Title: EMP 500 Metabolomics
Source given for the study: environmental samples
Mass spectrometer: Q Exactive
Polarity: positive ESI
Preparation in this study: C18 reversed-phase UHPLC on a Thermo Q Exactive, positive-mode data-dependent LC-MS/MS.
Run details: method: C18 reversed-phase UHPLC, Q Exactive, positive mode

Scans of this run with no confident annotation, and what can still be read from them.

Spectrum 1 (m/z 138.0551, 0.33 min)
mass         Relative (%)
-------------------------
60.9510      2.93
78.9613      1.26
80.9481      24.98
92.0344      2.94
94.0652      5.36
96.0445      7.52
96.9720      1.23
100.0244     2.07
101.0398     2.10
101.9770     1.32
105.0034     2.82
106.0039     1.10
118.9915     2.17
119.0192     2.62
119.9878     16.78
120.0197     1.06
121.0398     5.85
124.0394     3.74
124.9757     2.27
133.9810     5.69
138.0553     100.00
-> Tentative composition C7H8NO2+.

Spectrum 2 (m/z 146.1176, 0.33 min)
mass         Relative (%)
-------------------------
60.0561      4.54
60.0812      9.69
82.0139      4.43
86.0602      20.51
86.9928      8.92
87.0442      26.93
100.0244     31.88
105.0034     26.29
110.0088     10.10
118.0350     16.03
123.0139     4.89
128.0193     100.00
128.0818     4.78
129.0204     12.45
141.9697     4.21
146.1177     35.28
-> Tentative composition C7H16NO2+. Some main peaks are unassigned, so the spectrum may be mixed.

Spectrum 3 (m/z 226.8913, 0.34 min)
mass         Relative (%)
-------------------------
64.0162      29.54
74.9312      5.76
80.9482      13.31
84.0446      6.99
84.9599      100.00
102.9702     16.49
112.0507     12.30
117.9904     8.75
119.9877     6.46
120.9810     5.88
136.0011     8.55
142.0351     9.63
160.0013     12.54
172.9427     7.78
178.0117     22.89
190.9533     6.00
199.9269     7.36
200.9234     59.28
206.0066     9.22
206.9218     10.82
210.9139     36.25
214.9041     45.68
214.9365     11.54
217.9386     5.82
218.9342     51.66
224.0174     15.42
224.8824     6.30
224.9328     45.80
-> Reads as inorganic or metal-containing ion.

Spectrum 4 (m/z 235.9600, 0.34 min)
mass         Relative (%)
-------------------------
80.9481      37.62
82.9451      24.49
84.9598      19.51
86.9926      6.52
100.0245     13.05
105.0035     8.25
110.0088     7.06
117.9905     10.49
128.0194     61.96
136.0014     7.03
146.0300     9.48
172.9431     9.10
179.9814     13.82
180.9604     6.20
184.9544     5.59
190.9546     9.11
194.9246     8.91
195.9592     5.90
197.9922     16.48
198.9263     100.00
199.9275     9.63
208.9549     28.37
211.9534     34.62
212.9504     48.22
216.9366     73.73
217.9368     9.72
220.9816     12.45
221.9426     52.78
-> Reads as inorganic or metal-containing ion.

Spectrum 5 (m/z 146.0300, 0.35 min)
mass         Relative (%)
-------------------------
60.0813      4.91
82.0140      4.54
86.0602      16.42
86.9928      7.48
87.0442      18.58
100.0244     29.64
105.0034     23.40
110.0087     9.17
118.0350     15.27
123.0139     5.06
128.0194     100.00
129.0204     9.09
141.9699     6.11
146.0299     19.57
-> Likely magnesium adduct ion: MgC3H8NO4+.

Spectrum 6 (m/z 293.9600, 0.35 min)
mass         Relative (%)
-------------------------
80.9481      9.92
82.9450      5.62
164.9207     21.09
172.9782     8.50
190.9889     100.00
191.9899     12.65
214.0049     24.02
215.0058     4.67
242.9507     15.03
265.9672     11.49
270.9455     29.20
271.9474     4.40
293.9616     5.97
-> Reads as inorganic or metal-containing ion.

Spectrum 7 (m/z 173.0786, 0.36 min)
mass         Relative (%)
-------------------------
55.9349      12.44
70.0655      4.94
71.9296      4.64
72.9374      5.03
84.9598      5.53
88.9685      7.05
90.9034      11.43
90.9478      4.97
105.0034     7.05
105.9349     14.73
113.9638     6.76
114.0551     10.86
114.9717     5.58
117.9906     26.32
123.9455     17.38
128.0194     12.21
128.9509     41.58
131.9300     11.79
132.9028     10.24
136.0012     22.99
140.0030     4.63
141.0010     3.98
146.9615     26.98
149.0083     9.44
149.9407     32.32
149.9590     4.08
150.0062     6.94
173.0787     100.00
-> Reads as inorganic or metal-containing ion.

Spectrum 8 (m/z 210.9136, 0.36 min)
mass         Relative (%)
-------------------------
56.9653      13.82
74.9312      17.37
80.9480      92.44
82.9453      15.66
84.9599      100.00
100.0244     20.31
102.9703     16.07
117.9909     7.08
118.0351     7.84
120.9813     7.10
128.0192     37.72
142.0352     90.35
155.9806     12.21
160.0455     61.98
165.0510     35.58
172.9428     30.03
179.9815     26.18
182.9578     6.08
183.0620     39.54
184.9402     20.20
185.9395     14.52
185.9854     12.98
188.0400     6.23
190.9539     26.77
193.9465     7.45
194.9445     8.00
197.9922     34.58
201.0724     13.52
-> Reads as inorganic or metal-containing ion. This scan alone may not settle the call.

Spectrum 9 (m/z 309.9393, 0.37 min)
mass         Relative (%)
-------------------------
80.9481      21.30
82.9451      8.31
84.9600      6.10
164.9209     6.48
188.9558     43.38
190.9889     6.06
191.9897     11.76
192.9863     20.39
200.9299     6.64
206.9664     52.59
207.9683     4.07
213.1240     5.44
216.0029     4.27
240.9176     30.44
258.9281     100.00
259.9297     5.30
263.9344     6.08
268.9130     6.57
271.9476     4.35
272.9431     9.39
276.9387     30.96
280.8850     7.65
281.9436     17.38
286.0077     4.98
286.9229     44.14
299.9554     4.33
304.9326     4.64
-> Reads as inorganic or metal-containing ion.

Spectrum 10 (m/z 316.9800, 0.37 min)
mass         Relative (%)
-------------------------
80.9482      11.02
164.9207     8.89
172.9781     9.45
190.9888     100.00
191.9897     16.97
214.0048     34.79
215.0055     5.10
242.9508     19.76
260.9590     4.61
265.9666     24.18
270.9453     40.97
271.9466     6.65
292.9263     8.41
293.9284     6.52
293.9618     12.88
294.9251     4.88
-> Reads as inorganic or metal-containing ion. This scan alone may not settle the call.

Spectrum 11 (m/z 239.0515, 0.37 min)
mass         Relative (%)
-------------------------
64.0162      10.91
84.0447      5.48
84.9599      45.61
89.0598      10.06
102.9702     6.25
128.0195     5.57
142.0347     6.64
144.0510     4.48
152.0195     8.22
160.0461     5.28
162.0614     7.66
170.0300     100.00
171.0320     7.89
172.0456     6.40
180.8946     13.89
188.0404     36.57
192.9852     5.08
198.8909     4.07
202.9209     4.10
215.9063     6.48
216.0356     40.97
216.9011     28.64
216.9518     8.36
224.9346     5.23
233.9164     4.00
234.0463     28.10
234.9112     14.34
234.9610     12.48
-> Small ions: 89.0598 C4H9O2+.

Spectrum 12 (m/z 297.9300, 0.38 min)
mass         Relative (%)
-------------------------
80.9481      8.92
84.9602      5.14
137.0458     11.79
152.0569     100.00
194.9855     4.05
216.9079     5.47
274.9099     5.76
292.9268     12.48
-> Reads as inorganic or metal-containing ion. This scan alone may not settle the call.

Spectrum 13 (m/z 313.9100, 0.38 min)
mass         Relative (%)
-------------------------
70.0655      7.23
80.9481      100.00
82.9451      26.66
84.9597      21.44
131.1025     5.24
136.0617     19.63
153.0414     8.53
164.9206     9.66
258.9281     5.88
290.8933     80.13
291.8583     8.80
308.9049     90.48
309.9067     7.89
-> Reads as inorganic or metal-containing ion.

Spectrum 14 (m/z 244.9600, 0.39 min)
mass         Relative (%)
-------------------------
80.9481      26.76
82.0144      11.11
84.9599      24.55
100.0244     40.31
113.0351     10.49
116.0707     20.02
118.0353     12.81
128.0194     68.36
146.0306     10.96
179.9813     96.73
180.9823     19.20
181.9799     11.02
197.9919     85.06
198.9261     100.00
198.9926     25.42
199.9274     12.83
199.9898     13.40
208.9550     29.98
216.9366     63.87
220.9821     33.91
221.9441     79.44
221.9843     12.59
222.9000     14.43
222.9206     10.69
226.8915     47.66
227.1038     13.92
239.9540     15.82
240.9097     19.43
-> Reads as inorganic or metal-containing ion.

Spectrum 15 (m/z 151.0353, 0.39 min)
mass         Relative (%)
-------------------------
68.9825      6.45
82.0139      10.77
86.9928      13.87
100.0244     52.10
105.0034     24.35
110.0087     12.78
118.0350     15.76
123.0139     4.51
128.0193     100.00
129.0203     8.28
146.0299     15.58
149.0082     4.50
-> Likely magnesium adduct ion: MgC5H7N2O2+.
